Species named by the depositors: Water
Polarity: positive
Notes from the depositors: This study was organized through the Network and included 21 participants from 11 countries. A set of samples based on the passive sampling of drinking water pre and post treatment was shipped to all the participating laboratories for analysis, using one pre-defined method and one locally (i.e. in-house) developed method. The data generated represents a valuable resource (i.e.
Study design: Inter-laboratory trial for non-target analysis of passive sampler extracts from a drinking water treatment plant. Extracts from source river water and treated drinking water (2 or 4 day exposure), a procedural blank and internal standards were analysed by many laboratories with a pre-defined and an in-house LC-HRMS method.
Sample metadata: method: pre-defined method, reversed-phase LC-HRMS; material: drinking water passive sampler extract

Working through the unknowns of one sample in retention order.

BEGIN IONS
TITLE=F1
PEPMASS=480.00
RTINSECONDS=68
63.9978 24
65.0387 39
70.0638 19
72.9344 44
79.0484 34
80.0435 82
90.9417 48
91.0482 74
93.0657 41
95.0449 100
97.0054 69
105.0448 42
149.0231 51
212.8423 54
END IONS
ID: Likely inorganic or metal-containing ion. A better scan would help confirm this. Estimated probability 0.78.

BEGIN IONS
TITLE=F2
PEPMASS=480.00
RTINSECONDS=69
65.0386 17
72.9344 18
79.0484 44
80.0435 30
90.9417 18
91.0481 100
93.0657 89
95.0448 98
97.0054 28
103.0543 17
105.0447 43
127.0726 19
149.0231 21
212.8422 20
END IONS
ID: Likely inorganic or metal-containing ion. A better scan would help confirm this. Estimated probability 0.78.

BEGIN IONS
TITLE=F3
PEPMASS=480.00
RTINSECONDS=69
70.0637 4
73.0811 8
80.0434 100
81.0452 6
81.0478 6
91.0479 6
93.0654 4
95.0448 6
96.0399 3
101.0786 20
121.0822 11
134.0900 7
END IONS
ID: Likely inorganic or metal-containing ion. A better scan would help confirm this. Estimated probability 0.78.

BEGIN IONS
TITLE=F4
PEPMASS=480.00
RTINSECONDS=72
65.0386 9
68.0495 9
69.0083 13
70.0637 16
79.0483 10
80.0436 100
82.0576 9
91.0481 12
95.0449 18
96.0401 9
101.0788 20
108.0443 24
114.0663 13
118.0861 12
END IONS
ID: Likely inorganic or metal-containing ion. A better scan would help confirm this. Estimated probability 0.78.

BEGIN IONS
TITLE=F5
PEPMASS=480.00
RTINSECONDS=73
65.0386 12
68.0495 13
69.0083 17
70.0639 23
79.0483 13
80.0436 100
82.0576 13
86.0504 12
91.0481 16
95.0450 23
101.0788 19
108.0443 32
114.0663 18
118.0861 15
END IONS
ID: Likely inorganic or metal-containing ion. A better scan would help confirm this. Estimated probability 0.78.

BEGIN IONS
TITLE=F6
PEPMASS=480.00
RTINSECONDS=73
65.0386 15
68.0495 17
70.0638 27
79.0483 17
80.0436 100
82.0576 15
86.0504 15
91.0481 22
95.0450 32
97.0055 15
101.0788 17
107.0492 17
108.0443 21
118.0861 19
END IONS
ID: Likely inorganic or metal-containing ion. A better scan would help confirm this. Estimated probability 0.78.

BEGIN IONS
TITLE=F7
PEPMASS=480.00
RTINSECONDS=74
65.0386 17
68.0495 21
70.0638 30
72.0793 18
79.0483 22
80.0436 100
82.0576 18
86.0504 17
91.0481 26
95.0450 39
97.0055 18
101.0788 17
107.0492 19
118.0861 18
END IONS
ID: Likely inorganic or metal-containing ion. A better scan would help confirm this. Estimated probability 0.78.

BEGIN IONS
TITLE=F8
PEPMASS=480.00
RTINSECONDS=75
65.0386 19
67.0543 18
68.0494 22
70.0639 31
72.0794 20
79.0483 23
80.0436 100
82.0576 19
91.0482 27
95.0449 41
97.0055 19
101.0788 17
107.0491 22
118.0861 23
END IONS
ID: Likely inorganic or metal-containing ion. A better scan would help confirm this. Estimated probability 0.78.
